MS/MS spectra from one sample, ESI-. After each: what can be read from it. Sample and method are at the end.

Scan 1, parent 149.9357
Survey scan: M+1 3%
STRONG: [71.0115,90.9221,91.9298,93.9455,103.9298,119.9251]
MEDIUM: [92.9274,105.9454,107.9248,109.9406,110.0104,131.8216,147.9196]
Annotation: Likely inorganic or metal-containing ion. Retention time: 14.4 min. Energy setting: 21.5.

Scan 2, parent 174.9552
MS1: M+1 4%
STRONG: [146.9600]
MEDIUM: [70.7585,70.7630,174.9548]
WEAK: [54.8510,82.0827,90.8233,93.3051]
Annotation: Likely inorganic or metal-containing ion. This scan alone may not settle the call. Retention time: 14.4 min. Energy setting: 21.5.

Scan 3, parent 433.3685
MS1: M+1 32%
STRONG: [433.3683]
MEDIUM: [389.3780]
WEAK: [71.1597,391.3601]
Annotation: C28H49O3-; most likely C28H50O3 as [M-H]-. No structure assigned. Likely class: Pyrans. Retention time: 14.5 min. Energy setting: 21.5.
Peak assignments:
- 433.3683 C28H49O3- (precursor)
- 389.3780 C27H49O- (CO2 lost)
Ranked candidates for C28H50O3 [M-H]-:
- 4-hydroxy-6-tricosylpyran-2-one, CCCCCCCCCCCCCCCCCCCCCCCc1cc(O)cc(=O)o1, p=0.49
- not listed, p=0.51

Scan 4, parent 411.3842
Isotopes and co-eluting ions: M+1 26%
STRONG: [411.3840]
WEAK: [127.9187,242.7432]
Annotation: Ion formula C26H51O3-; adduct and structure open. This scan alone may not settle the call. Retention time: 14.5 min. Energy setting: 21.5.

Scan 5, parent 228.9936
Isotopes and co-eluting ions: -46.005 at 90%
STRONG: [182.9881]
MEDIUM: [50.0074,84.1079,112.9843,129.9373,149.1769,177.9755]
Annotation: Ion formula probably C4H3F6O4-. This ion alone may not settle the call. Retention time: 14.5 min. Energy setting: 21.5.
Peak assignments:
- 182.9881 C3HF6O2- (CH2O2 lost)

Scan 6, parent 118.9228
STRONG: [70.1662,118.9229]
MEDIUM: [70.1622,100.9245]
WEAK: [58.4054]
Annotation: Likely inorganic or metal-containing ion. This scan alone may not settle the call. The spectrum may be mixed. Retention time: 14.5 min. Energy setting: 21.5.

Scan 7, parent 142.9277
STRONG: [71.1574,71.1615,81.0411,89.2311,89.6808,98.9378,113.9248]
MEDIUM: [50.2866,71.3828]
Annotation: Likely inorganic or metal-containing ion. This scan alone may not settle the call. Retention time: 14.6 min. Energy setting: 21.5.

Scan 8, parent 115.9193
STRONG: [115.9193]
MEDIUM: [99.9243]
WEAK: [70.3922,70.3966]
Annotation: Likely inorganic or metal-containing ion. This scan alone may not settle the call. Retention time: 14.6 min. Energy setting: 21.5.

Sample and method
Species: Solanum lycopersicum
Mass spectrometer: Thermo Q Exactive Plus Orbitrap
Strain: Moneymaker
Extract: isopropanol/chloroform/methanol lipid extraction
Method: C30 reversed phase, negative mode
Treatment: control (no waterlogging)
Material: roots
Sample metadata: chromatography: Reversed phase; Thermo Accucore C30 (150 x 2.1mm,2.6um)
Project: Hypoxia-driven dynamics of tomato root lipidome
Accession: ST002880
